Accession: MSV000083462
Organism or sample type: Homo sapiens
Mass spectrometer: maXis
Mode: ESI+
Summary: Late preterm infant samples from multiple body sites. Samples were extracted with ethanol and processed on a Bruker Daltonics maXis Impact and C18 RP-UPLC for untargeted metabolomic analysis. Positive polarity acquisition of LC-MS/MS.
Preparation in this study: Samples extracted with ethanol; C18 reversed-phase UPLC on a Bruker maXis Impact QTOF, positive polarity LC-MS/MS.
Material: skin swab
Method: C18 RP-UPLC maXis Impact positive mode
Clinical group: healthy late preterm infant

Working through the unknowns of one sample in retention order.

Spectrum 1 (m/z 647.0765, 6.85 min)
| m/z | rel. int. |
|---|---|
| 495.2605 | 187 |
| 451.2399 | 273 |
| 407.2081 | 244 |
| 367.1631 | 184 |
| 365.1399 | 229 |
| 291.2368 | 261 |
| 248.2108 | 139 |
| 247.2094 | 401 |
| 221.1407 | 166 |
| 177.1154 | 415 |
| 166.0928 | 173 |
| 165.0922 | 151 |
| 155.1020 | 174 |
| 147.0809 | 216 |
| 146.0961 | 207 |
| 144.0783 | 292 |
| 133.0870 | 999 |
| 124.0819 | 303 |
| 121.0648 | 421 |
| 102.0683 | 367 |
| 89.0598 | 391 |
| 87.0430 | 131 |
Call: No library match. Formula: undetermined. Low-mass fragments fit 89.0598 C4H9O2+, 87.0430 C4H7O2+.

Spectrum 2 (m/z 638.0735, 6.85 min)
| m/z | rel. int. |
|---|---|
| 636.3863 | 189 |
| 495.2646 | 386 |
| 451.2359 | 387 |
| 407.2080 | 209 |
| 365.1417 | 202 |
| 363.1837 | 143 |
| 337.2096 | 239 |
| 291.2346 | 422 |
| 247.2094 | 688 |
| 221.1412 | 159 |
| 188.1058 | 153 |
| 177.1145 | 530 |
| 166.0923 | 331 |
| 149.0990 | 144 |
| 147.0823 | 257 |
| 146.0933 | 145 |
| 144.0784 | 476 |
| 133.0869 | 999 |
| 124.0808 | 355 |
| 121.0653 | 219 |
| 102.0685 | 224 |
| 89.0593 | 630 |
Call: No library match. Formula: undetermined. Low-mass fragments fit 89.0593 C4H9O2+.

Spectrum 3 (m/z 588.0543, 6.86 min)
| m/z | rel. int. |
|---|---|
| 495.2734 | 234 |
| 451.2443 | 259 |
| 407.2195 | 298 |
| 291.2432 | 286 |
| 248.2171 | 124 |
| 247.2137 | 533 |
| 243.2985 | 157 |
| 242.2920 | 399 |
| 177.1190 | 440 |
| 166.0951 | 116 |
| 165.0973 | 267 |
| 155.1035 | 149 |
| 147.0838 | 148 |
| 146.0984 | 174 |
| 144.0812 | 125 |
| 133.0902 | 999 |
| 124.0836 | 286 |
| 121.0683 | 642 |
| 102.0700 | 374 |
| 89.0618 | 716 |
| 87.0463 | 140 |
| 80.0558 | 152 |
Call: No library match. Formula: undetermined. Low-mass fragments fit 89.0618 C4H9O2+.
